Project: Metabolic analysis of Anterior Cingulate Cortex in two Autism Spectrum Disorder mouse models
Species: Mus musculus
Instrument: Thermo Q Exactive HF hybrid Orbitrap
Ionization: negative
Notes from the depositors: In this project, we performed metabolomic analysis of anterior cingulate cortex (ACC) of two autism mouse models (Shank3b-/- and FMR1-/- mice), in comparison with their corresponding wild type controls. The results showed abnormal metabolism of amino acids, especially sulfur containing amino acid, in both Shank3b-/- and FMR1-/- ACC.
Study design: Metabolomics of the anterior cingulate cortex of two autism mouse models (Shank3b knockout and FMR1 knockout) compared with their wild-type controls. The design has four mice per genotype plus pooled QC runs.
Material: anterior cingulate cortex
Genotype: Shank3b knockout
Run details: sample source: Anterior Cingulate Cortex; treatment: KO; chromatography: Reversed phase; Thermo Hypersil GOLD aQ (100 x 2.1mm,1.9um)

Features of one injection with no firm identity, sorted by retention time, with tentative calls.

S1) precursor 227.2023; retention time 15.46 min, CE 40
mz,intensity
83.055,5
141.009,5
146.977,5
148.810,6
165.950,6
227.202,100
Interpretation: Composition C14H27O2-; not identified further.

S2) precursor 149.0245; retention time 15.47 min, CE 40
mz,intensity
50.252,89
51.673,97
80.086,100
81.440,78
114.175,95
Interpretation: Ion formula probably C8H5O3-. May be an in-source fragment. Some main peaks are unassigned, so the spectrum may be mixed.

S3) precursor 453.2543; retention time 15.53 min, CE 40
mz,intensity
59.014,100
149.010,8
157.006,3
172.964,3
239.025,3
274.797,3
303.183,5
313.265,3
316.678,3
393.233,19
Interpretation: Neutral losses: C2H4O2 to 393.233.

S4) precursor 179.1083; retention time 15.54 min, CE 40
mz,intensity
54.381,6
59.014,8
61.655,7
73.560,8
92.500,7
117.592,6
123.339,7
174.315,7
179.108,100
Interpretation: Ion formula probably C11H15O2-. A better scan would help confirm this.

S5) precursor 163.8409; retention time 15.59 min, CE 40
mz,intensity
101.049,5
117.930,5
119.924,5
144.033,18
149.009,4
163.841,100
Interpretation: Reads as inorganic or metal-containing ion. A better scan would help confirm this. Estimated probability 0.78.

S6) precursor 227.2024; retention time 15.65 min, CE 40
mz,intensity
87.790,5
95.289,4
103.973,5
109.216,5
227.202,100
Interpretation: Ion formula probably C14H27O2-. A better scan would help confirm this.

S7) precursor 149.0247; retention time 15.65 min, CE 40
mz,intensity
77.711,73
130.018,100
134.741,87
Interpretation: Ion formula probably C8H5O3-. A better scan would help confirm this.

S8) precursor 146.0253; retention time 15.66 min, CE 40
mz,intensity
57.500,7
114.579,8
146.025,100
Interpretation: Ion formula probably C8H4NO2-. A better scan would help confirm this.

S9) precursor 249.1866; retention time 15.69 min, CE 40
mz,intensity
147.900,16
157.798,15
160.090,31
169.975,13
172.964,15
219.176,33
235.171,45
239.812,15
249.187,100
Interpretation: Composition C16H25O2-; not identified further. A better scan would help confirm this. Estimated probability 0.97.

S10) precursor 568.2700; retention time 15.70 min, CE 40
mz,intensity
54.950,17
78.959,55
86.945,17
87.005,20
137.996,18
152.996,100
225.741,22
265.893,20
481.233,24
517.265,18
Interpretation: Fragment formulas: 152.996 C3H6O5P-, 78.959 O3P-. Probably LPS 22:6, C28H44NO9P, as [M-H]-. Estimated probability 0.80.

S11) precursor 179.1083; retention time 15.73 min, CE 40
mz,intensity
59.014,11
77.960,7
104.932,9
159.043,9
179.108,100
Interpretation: Composition C11H15O2-; not identified further. The spectrum may be mixed.

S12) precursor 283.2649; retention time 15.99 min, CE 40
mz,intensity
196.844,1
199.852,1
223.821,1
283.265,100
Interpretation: Composition C18H35O2-; not identified further. May be an in-source fragment.

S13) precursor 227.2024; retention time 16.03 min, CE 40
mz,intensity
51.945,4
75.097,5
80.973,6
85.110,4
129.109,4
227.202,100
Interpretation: Composition C14H27O2-; not identified further.

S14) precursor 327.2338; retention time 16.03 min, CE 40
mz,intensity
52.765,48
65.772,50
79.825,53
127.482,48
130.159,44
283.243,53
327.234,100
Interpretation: Ion formula probably C22H31O2-. A better scan would help confirm this. Some main peaks are unassigned, so the spectrum may be mixed.

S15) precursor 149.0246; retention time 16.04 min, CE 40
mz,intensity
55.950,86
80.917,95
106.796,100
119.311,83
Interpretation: Ion formula probably C8H5O3-. A better scan would help confirm this.
